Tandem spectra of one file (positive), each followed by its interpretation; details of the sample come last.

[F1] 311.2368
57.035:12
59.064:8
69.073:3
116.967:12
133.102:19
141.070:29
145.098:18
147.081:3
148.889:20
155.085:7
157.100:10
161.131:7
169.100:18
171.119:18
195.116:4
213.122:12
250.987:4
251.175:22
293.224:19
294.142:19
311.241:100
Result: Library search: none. No formula scored well. Fragments with one fitting formula: 155.085 C12H11+, 141.070 C11H9+. Retention time: 604 s.

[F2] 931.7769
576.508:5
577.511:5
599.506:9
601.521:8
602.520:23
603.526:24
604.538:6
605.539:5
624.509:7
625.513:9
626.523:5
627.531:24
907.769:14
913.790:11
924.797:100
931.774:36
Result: Ion formula probably C61H103O6+. Some main peaks are unassigned, so the spectrum may be mixed. Retention time: 611 s.

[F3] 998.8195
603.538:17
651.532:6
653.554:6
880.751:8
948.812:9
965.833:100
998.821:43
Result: Ion formula probably C63H109NNaO6+. Another ion of the same compound would help confirm this. Some main peaks are unassigned, so the spectrum may be mixed. Retention time: 618 s.

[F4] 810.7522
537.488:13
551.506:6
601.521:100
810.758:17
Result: The ion is C50H100NO6+. Some main peaks are unassigned, so the spectrum may be mixed. Retention time: 624 s.

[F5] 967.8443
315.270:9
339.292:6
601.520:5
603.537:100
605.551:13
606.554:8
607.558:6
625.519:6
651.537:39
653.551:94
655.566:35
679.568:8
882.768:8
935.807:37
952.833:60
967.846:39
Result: Ion formula probably C61H111N2O6+. Another ion of the same compound would help confirm this. Retention time: 631 s.
Peak formulas, by exact mass: 315.270: C22H35O+; 601.520: C39H69O4+; 603.537: C39H71O4+; 605.551: C39H73O4+; 607.558: C41H71N2O+; 651.537: C43H71O4+; 653.551: C43H73O4+; 679.568: C45H75O4+; 882.768: C60H100NO3+ (CH11NO3 lost); 967.846: precursor

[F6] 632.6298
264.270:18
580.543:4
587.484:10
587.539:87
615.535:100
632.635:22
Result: Likely inorganic or metal-containing ion. Retention time: 632 s.

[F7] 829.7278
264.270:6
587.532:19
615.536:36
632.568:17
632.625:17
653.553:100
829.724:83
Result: Ion formula probably C53H97O6+. This scan alone may not settle the call. Retention time: 632 s.

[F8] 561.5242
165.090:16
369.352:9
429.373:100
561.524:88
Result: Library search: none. Candidate ion formulas, none certain: C37H69O3+, score 0.30. Retention time: 644 s.

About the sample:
Organism or sample type: Rattus norvegicus
Preparation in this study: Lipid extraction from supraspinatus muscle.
Material: supraspinatus muscle
Health: rotator cuff tear
Setting: right shoulder
Time: 30 days after surgery
Title: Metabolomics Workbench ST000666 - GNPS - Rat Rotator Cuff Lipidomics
Keywords: Metabolomics Workbench, ST000666, MS analysis
Accession: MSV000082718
